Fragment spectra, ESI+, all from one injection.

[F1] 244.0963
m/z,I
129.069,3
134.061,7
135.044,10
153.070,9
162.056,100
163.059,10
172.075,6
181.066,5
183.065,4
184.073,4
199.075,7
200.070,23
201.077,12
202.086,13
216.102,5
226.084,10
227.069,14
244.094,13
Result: Precursor loses NH3 to 227.069, C2H2O to 202.086. Fragment formulas: 227.069 C14H11O3+, 200.070 C12H10NO2+. C14H14NO3+; most likely C14H13NO3 as [M+H]+. No structure assigned. Retention 31 s.

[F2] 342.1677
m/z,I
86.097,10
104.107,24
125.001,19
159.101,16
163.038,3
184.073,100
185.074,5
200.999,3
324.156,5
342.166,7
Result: Peaks explained: 324.156 C13H27NO6P+, 184.073 C5H15NO4P+, 159.101 C8H15O3+, 104.107 C5H14NO+, 86.097 C5H12N+. Tentatively the lipid LPC 5:0 (C13H28NO7P, [M+H]+). Estimated probability 0.53. Retention 87 s.

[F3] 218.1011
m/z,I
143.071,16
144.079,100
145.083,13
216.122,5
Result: Ion formula probably C13H16NS+. Estimated probability 0.69. Retention 98 s.

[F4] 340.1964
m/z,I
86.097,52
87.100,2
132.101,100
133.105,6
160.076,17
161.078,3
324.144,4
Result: Small ions: 86.097 C5H12N+. Tentative formulas, best first: C14H30NO8+ (72% of fragment height). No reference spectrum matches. Retention 26 s.

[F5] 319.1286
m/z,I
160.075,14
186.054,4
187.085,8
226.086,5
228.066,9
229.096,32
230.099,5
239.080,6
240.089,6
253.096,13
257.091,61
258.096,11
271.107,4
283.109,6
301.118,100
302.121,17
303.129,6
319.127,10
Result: Precursor loses H2O to 301.118. Peaks explained: 301.118 C16H17N2O4+, 257.091 C14H13N2O3+, 253.096 C15H13N2O2+, 229.096 C13H13N2O2+, 228.066 C13H10NO3+, 160.075 C10H10NO+. C16H19N2O5+; most likely C16H18N2O5 as [M+H]+. No structure assigned. Estimated probability 0.84. Retention 36 s.

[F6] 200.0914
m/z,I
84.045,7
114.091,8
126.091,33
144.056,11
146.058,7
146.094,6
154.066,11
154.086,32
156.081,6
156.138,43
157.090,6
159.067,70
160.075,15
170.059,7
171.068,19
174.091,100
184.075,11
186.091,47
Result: Precursor loses CH2O2 to 154.086, C2H2O3 to 126.091. The ion is C9H14NO4+. A better scan would help confirm this. Much of the strong signal is not assigned to this ion. Retention 37 s.

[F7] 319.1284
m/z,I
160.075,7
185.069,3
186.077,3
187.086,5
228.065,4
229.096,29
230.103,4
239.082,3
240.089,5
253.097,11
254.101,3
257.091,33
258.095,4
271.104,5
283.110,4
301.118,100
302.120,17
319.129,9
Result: Precursor loses H2O to 301.118. Main product ions: 301.118 C16H17N2O4+, 257.091 C14H13N2O3+, 229.096 C13H13N2O2+. C16H19N2O5+; most likely C16H18N2O5 as [M+H]+. No structure assigned. Estimated probability 0.85. Retention 69 s.

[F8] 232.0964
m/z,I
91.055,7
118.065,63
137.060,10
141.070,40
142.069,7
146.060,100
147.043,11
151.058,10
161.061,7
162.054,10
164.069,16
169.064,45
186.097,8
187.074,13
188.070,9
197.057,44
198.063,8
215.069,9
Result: Main product ions: 169.064 C12H9O+, 146.060 C9H8NO+, 118.065 C8H8N+. Tentatively 1-(furan-2-yl)-1,2,3,4-tetrahydroisoquinoline-6,7-diol, Oc1cc2c(cc1O)C(c1ccco1)NCC2 or a related isomer (C13H13NO3, [M+H]+). Class: Tetrahydroisoquinolines. Estimated probability 0.51. Retention 37 s.
Candidates for C13H13NO3 [M+H]+, with the chance of each: 1-(furan-2-yl)-1,2,3,4-tetrahydroisoquinoline-6,7-diol, Oc1cc2c(cc1O)C(c1ccco1)NCC2: 0.34; other: 0.66

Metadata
Source given for the study: food metagenome
Acquired on: maXis
Preparation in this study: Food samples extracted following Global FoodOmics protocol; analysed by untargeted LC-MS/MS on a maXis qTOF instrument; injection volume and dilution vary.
Run details: material: baby food mashed banana; method: dilution 1x
Data set: GFOP - subsets - Qemistree
Tags: food, global foodomics
Repository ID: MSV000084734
